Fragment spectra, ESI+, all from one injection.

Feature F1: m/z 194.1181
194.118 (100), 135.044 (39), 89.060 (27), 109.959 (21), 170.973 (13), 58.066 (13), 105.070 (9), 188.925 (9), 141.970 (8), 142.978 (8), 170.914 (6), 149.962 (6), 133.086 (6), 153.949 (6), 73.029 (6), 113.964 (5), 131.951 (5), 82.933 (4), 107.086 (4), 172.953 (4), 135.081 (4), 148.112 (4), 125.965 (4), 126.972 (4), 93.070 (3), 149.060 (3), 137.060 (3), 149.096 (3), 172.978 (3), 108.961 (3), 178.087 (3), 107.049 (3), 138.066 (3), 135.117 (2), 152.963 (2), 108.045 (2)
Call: Tentative composition C11H16NO2+. (p = 0.52). It comes off at 1.4 min.
Peak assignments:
- 58.066 C3H8N+
- 73.029 C3H5O2+
- 93.070 C7H9+
- 105.070 C8H9+
- 107.049 C7H7O+
- 107.086 C8H11+
- 108.045 C6H6NO+
- 135.044 C8H7O2+
- 135.081 C9H11O+
- 135.117 C10H15+
- 137.060 C8H9O2+
- 148.112 C10H14N+
- 149.060 C9H9O2+
- 149.096 C10H13O+
- 178.087 C10H12NO2+
- 194.118 precursor
Chance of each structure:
- (4-carboxyphenyl)methyl-trimethylazanium, C[N+](C)(C)Cc1ccc(C(=O)O)cc1 as [M]+, p=0.23
- 1,3-Benzodioxolylbutanamine, CCC(N)Cc1ccc2c(c1)OCO2 as [M+H]+, p=0.08
- none of these, p=0.69

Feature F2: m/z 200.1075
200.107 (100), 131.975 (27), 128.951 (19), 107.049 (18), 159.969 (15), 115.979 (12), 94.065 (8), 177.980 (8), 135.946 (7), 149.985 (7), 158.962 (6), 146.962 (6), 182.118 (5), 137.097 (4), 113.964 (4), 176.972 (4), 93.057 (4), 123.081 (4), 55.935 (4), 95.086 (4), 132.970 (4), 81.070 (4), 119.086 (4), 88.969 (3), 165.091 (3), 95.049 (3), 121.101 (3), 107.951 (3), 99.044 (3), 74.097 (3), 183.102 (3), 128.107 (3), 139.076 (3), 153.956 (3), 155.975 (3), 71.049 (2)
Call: Tentative composition C13H14NO+. A better scan would help confirm this. It comes off at 1.4 min.

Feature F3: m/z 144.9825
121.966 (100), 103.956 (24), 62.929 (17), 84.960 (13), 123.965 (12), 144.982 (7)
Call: Likely inorganic or metal-containing ion. (p = 0.80). It comes off at 1.4 min.

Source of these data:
Organism: Homo sapiens
Acquired on: Q Exactive
Study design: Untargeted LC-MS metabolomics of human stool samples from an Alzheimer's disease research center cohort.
Material: stool
Project: U19 Stanford ADRC Samples
